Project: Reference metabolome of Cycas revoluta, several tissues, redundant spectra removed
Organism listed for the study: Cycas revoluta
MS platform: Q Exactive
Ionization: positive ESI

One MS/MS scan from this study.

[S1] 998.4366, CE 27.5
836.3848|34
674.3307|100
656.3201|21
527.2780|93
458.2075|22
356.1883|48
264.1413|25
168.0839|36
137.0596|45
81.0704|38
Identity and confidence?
Losses from the precursor: C6H10O5 to 836.3848, C12H20O10 to 674.3307. Fragments with one fitting formula: 81.0704 C6H9+. No confident formula. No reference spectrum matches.
